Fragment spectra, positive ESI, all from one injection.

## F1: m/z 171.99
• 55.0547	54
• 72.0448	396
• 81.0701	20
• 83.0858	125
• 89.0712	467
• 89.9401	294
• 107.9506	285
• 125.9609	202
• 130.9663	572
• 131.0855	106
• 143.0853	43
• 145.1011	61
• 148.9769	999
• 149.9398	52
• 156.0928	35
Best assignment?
Likely inorganic or metal-containing ion. Estimated probability 0.80. Elutes at 173 s.

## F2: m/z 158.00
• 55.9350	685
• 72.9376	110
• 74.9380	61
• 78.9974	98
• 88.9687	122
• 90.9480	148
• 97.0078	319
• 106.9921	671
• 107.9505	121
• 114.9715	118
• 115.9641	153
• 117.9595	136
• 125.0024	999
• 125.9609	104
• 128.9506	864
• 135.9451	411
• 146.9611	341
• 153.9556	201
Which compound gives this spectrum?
Likely inorganic or metal-containing ion. Estimated probability 0.80. Elutes at 174 s.

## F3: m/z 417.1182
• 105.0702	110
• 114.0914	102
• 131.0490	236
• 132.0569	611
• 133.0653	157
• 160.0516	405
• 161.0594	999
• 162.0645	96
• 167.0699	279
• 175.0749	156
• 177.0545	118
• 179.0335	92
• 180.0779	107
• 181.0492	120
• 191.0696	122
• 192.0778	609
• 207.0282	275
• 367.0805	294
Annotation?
Low-mass fragments fit 114.0914 C6H12NO+, 105.0702 C8H9+. No formula scored well. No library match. Elutes at 174 s.

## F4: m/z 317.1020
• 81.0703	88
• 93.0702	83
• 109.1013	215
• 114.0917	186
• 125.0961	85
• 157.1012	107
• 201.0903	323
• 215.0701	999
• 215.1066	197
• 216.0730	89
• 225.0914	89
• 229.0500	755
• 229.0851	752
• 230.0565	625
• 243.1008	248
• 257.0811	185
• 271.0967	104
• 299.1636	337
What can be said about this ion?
Low-mass fragments fit 157.1012 C12H13+, 114.0917 C6H12NO+, 109.1013 C8H13+, 93.0702 C7H9+, 81.0703 C6H9+. No formula scored well. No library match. Elutes at 175 s.

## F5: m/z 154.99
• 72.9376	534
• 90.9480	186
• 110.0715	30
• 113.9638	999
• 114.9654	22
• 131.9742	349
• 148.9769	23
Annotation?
Likely inorganic or metal-containing ion. Estimated probability 0.80. Elutes at 176 s.

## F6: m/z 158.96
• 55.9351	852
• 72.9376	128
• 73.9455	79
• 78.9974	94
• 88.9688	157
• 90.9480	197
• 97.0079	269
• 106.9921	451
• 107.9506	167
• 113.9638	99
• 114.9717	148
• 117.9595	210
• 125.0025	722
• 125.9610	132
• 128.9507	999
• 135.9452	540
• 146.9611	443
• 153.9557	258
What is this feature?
Likely inorganic or metal-containing ion. Estimated probability 0.80. Elutes at 177 s.

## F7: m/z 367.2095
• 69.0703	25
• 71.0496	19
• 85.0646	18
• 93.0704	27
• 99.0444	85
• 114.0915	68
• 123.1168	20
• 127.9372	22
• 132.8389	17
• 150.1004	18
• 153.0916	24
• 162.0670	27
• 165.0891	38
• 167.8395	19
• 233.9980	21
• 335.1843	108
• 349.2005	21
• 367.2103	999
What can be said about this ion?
Low-mass fragments fit 153.0916 C9H13O2+, 123.1168 C9H15+, 114.0915 C6H12NO+, 99.0444 C5H7O2+, 93.0704 C7H9+, 71.0496 C4H7O+, 69.0703 C5H9+. No formula scored well. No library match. Elutes at 178 s.

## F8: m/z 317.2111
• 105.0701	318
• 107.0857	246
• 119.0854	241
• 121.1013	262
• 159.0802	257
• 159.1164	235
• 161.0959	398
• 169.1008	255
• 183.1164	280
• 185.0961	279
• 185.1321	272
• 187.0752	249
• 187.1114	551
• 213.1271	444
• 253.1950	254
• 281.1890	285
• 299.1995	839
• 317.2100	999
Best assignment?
Low-mass fragments fit 169.1008 C13H13+, 119.0854 C9H11+, 107.0857 C8H11+, 105.0701 C8H9+. No formula scored well. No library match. Elutes at 178 s.

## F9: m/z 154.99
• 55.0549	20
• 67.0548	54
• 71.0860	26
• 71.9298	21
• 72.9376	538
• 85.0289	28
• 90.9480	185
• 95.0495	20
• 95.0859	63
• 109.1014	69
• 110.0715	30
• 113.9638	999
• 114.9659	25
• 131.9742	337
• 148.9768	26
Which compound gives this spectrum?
Likely inorganic or metal-containing ion. Estimated probability 0.80. Elutes at 179 s.

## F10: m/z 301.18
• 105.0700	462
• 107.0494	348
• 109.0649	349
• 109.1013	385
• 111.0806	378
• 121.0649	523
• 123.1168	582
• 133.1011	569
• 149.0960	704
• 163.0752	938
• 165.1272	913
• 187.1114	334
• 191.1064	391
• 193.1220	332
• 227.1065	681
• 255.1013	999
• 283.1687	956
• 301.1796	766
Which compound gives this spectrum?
Low-mass fragments fit 123.1168 C9H15+, 121.0649 C8H9O+, 111.0806 C7H11O+, 109.1013 C8H13+, 109.0649 C7H9O+, 107.0494 C7H7O+, 105.0700 C8H9+. No formula scored well. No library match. Elutes at 180 s.

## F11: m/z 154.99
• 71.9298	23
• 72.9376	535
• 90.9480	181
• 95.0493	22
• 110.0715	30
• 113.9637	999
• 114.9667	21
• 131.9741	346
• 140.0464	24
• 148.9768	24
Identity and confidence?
Likely inorganic or metal-containing ion. Estimated probability 0.80. Elutes at 183 s.

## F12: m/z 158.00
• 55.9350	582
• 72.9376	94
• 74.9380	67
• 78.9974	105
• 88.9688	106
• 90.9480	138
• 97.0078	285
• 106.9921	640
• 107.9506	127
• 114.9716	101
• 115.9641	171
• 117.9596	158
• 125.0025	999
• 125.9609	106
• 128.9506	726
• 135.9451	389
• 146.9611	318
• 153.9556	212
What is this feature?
Likely inorganic or metal-containing ion. Estimated probability 0.80. Elutes at 183 s.

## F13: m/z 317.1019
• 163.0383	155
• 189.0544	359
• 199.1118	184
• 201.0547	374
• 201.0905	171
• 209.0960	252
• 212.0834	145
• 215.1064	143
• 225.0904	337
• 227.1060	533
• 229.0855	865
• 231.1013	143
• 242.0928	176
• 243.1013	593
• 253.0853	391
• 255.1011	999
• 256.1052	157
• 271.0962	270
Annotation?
No formula scored well. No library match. Elutes at 183 s.

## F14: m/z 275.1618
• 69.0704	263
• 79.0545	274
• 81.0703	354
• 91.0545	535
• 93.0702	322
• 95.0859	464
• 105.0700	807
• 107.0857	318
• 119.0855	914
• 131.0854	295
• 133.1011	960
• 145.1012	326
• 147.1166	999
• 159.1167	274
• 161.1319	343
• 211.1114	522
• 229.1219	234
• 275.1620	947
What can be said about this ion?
Low-mass fragments fit 147.1166 C11H15+, 119.0855 C9H11+, 107.0857 C8H11+, 105.0700 C8H9+, 95.0859 C7H11+, 93.0702 C7H9+, 91.0545 C7H7+, 81.0703 C6H9+, 79.0545 C6H7+, 69.0704 C5H9+. No formula scored well. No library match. Elutes at 183 s.

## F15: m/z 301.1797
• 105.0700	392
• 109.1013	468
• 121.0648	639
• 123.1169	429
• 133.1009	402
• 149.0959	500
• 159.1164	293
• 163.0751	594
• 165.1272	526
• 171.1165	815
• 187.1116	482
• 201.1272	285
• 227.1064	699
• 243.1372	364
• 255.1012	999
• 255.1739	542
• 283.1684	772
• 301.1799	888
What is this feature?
Low-mass fragments fit 171.1165 C13H15+, 123.1169 C9H15+, 121.0648 C8H9O+, 109.1013 C8H13+, 105.0700 C8H9+. No formula scored well. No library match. Elutes at 184 s.

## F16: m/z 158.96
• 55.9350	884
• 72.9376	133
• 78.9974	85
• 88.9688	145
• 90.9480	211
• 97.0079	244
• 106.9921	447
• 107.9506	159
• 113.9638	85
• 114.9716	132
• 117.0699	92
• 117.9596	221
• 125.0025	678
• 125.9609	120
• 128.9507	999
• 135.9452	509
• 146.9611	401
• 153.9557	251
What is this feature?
Likely inorganic or metal-containing ion. Estimated probability 0.80. Elutes at 184 s.

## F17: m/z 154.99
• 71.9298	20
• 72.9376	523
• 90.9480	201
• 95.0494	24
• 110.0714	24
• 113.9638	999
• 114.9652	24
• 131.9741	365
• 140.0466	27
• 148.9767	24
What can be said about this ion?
Likely inorganic or metal-containing ion. Estimated probability 0.80. Elutes at 186 s.

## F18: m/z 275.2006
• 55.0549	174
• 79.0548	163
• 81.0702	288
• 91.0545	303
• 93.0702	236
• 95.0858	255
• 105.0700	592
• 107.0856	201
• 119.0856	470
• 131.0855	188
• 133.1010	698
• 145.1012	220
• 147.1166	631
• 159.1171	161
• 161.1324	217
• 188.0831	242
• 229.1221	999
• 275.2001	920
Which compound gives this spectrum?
Low-mass fragments fit 161.1324 C12H17+, 159.1171 C12H15+, 147.1166 C11H15+, 145.1012 C11H13+, 131.0855 C10H11+, 119.0856 C9H11+, 107.0856 C8H11+, 105.0700 C8H9+, 95.0858 C7H11+, 93.0702 C7H9+, 91.0545 C7H7+, 81.0702 C6H9+, 79.0548 C6H7+, 55.0549 C4H7+. No formula scored well. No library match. Elutes at 186 s.

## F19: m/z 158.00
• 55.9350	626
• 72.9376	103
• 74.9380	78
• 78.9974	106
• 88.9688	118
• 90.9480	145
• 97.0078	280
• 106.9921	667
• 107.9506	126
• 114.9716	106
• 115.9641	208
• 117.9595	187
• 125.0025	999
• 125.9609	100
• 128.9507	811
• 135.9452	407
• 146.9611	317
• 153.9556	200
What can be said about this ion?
Likely inorganic or metal-containing ion. Estimated probability 0.80. Elutes at 187 s.

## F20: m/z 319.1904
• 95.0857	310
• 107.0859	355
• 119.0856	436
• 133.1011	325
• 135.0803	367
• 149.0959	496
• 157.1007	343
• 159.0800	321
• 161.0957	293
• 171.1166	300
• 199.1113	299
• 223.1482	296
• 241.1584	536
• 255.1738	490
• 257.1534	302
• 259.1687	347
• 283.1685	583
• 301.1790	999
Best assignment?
Low-mass fragments fit 171.1166 C13H15+, 119.0856 C9H11+, 107.0859 C8H11+, 95.0857 C7H11+. No formula scored well. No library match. Elutes at 187 s.

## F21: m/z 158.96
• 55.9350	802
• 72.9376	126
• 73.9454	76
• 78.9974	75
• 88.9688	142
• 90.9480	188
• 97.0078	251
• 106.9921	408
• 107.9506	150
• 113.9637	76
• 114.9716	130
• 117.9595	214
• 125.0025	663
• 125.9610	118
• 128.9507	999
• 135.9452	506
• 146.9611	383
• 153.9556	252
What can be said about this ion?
Likely inorganic or metal-containing ion. Estimated probability 0.80. Elutes at 187 s.

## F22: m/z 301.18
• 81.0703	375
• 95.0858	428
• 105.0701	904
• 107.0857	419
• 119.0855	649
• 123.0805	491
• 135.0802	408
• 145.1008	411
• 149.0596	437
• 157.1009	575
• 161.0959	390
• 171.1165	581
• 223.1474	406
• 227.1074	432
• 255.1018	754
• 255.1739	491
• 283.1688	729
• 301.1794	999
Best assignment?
Low-mass fragments fit 171.1165 C13H15+, 157.1009 C12H13+, 145.1008 C11H13+, 123.0805 C8H11O+, 119.0855 C9H11+, 107.0857 C8H11+, 105.0701 C8H9+, 95.0858 C7H11+, 81.0703 C6H9+. No formula scored well. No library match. Elutes at 187 s.

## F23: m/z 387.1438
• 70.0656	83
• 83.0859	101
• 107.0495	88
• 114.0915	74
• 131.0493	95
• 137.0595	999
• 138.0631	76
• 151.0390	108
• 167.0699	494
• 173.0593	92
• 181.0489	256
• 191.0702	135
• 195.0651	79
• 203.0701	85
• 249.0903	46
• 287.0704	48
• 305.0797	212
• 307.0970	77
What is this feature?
Low-mass fragments fit 114.0915 C6H12NO+, 107.0495 C7H7O+, 83.0859 C6H11+, 70.0656 C4H8N+. No formula scored well. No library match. Elutes at 187 s.

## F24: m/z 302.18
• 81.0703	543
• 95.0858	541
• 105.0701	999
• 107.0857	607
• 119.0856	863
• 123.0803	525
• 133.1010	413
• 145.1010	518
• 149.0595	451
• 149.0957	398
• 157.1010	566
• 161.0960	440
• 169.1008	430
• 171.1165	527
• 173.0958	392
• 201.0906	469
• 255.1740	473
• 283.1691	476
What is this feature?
Low-mass fragments fit 123.0803 C8H11O+, 107.0857 C8H11+, 95.0858 C7H11+, 81.0703 C6H9+. No formula scored well. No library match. Elutes at 189 s.

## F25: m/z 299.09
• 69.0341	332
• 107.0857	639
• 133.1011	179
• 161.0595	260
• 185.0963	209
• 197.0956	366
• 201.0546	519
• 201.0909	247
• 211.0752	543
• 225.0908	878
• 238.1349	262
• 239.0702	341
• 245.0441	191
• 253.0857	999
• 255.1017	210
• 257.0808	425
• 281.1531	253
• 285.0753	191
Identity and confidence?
Low-mass fragments fit 107.0857 C8H11+, 69.0341 C4H5O+. No formula scored well. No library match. Elutes at 189 s.

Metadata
Species: Euphorbiaceae
Acquired on: Q-Exactive Plus
Preparation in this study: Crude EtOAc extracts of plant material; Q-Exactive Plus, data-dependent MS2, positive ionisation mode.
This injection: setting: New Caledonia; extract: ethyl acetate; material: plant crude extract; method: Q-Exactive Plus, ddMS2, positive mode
Data set: New Caledonian Euphorbiaceae part1
Keywords: euphorbiaceae, new-caledonia
Accession: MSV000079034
